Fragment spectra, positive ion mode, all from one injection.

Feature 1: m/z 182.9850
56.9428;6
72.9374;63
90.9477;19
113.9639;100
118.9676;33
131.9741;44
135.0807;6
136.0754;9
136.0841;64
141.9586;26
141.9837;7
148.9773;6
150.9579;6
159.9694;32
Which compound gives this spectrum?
Likely inorganic or metal-containing ion. (p = 0.80). Retention 226 s.

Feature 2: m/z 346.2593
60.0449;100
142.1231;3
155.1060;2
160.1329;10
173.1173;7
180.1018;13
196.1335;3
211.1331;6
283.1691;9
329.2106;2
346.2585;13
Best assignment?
Ion formula probably C18H36NO5+. A better scan would help confirm this. (p = 0.52). Retention 226 s.
Annotated peaks: m/z 346.2585 precursor | m/z 180.1018 C10H14NO2+ (loss of C8H22O3) | m/z 173.1173 C9H17O3+ (loss of C9H19NO2) | m/z 160.1329 C8H18NO2+ (loss of C10H18O3) | m/z 60.0449 C2H6NO+

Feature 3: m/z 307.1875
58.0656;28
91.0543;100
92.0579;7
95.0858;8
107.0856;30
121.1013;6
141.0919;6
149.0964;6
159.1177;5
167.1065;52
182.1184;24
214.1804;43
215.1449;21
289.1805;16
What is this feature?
Ion formula probably C18H27O4+. (p = 0.67). Retention 226 s.
Annotated peaks: m/z 289.1805 C18H25O3+ (loss of H2O) | m/z 167.1065 C10H15O2+ (loss of C8H12O2) | m/z 159.1177 C12H15+ (loss of C6H12O4) | m/z 149.0964 C10H13O+ (loss of C8H14O3) | m/z 141.0919 C8H13O2+ (loss of C10H14O2) | m/z 121.1013 C9H13+ (loss of C9H14O4) | m/z 107.0856 C8H11+ | m/z 95.0858 C7H11+ | m/z 91.0543 C7H7+

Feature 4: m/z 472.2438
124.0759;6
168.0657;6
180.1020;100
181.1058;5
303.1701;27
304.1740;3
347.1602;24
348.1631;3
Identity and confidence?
Ion formula C25H34N3O6+; adduct and structure open. A better scan would help confirm this. (p = 0.90). Retention 226 s.
Annotated peaks: m/z 347.1602 C18H23N2O5+ (loss of C7H11NO) | m/z 303.1701 C17H23N2O3+ (loss of C8H11NO3) | m/z 180.1020 C10H14NO2+ | m/z 168.0657 C8H10NO3+ | m/z 124.0759 C7H10NO+

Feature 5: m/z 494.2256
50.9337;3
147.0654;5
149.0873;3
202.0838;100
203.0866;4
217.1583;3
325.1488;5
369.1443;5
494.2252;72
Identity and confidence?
Ion formula probably C25H33N3NaO6+. This ion alone may not settle the call. (p = 0.83). Retention 226 s.
Annotated peaks: m/z 494.2252 precursor | m/z 369.1443 C20H21N2O5+ (loss of C5H12NNaO) | m/z 202.0838 C10H13NNaO2+ | m/z 147.0654 C6H11O4+

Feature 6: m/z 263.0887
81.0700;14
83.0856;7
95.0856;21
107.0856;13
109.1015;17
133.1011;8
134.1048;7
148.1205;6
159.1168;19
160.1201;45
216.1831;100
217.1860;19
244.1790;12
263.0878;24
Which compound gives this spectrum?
Ion formula probably C12H16NaO5+. Much of the strong signal is not assigned to this ion. Retention 227 s.

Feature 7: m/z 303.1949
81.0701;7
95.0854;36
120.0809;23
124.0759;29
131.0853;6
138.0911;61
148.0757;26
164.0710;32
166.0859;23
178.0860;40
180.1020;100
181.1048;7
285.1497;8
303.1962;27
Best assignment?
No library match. Formula: undetermined. Low-mass fragments fit 138.0911 C8H12NO+, 131.0853 C10H11+, 124.0759 C7H10NO+, 95.0854 C7H11+, 81.0701 C6H9+. Retention 228 s.

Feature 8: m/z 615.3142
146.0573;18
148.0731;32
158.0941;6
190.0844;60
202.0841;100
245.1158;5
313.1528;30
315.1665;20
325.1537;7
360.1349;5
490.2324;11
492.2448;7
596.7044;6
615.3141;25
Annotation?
Tentatively Urobilinogen, CCC1=C(C)C(Cc2[nH]c(Cc3[nH]c(CC4NC(=O)C(C)=C4CC)c(C)c3CCC(=O)O)c(CCC(=O)O)c2C)NC1=O (C33H44N4O6, [M+Na]+). Likely class: Tetrapyrroles and derivatives. (p = 0.68). Retention 229 s.
Annotated peaks: m/z 615.3141 precursor | m/z 360.1349 C21H18N3O3+ | m/z 315.1665 C13H23N4O5+ | m/z 313.1528 C16H22N2NaO3+ | m/z 245.1158 C13H18NaO3+ | m/z 202.0841 C10H13NNaO2+ | m/z 190.0844 C9H13NNaO2+ | m/z 158.0941 C9H13NNa+ | m/z 148.0731 C7H11NNaO+ | m/z 146.0573 C7H9NNaO+
Candidates for C33H44N4O6 [M+Na]+, with the chance of each: Urobilinogen, CCC1=C(C)C(Cc2[nH]c(Cc3[nH]c(CC4NC(=O)C(C)=C4CC)c(C)c3CCC(=O)O)c(CCC(=O)O)c2C)NC1=O (0.68) | CCC1=C(C)C(Cc2[nH]c(Cc3[nH]c(CC4NC(=O)C(CC)=C4C)c(C)c3CCC(=O)O)c(CCC(=O)O)c2C)NC1=O (0.08) | something else (0.24)

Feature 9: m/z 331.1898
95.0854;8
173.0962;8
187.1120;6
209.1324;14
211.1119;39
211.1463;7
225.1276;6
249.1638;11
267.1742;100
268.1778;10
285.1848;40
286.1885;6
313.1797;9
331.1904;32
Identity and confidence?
Tentatively 15-Hydroxy-7-oxodehydroabietic acid, CC(C)(O)c1ccc2c(c1)C(=O)CC1C(C)(C(=O)O)CCCC21C or a related isomer (C20H26O4, [M+H]+). (p = 0.68). Retention 229 s.
Annotated peaks: m/z 331.1904 precursor | m/z 313.1797 C20H25O3+ (loss of H2O) | m/z 285.1848 C19H25O2+ (loss of CH2O2) | m/z 267.1742 C19H23O+ (loss of CH2O2 + H2O) | m/z 249.1638 C19H21+ (loss of CH6O4) | m/z 225.1276 C16H17O+ (loss of C4H10O3) | m/z 211.1119 C15H15O+ (loss of C5H12O3) | m/z 209.1324 C16H17+ (loss of C4H10O4) | m/z 187.1120 C13H15O+ (loss of C7H12O3) | m/z 173.0962 C12H13O+ (loss of C8H14O3) | m/z 95.0854 C7H11+
Candidates for C20H26O4 [M+H]+, with the chance of each: 15-Hydroxy-7-oxodehydroabietic acid, CC(C)(O)c1ccc2c(c1)C(=O)CC1C(C)(C(=O)O)CCCC21C (0.25) | C=C(CO)c1ccc2c(c1)C(O)CC1C(C)(C(=O)O)CCCC21C (0.12) | something else (0.63)

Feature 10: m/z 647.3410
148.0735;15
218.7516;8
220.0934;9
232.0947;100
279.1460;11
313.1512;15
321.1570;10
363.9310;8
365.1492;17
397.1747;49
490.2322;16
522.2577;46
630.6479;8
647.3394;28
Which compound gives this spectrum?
Likely formula C34H48N4O7 ([M+Na]+, ion C34H48N4NaO7+). (p = 0.81). Retention 229 s.
Annotated peaks: m/z 647.3394 precursor | m/z 522.2577 C27H37N3NaO6+ (loss of C7H11NO) | m/z 365.1492 C21H21N2O4+ | m/z 313.1512 C13H21N4O5+ | m/z 232.0947 C11H15NNaO3+ | m/z 220.0934 C7H14N3O5+ | m/z 148.0735 C7H11NNaO+

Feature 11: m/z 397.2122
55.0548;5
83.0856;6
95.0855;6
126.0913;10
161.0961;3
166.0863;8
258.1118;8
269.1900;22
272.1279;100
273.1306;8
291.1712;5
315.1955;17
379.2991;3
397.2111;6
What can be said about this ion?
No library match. Candidate ion formulas, none certain: C23H29N2O4+ 0.73. The first would be C23H28N2O4 as [M+H]+. Assuming C23H29N2O4+: main product ions: 315.1955 C20H27O3+, 291.1712 C16H23N2O3+, 272.1279 C16H18NO3+, 269.1900 C19H25O+, 258.1118 C15H16NO3+, 166.0863 C9H12NO2+, 126.0913 C7H12NO+, 95.0855 C7H11+, 83.0856 C6H11+, 55.0548 C4H7+. Retention 230 s.

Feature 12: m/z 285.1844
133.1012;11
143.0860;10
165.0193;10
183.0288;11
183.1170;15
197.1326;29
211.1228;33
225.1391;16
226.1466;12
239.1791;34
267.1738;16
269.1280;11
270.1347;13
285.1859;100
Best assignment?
Ion formula probably C19H25O2+. Possibly formed in the source. (p = 0.82). Retention 231 s.
Annotated peaks: m/z 285.1859 precursor | m/z 267.1738 C19H23O+ (loss of H2O) | m/z 239.1791 C18H23+ (loss of CH2O2) | m/z 197.1326 C15H17+ (loss of C4H8O2) | m/z 183.1170 C14H15+ (loss of C5H10O2) | m/z 143.0860 C11H11+ (loss of C8H14O2) | m/z 133.1012 C10H13+ (loss of C9H12O2)

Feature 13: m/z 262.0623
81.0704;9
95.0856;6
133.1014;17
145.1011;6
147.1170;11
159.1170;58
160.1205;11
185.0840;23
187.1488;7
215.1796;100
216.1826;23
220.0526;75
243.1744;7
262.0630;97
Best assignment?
Ion formula probably C14H13ClNO2+. A better scan would help confirm this. Retention 231 s.

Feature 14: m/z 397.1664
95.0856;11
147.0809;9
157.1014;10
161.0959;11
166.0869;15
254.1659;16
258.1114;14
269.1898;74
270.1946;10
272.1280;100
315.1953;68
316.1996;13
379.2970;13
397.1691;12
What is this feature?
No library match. Formula: undetermined. Low-mass fragments fit 166.0869 C9H12NO2+, 157.1014 C12H13+, 95.0856 C7H11+. Retention 232 s.

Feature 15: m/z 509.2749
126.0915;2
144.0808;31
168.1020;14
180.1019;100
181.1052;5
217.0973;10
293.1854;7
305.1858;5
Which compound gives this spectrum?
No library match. Candidate ion formulas, none certain: C28H37N4O5+ 0.17. Low-mass fragments fit 144.0808 C10H10N+. Retention 233 s.

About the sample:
Organism: Rattus norvegicus
Mass spectrometer: Q Exactive
Preparation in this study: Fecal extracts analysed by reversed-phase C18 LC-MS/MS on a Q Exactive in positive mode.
Sample metadata: material: feces; treatment: control diet; setting: chronic disruption of rhythms
Dataset: ONR Primary - Rat - fecal
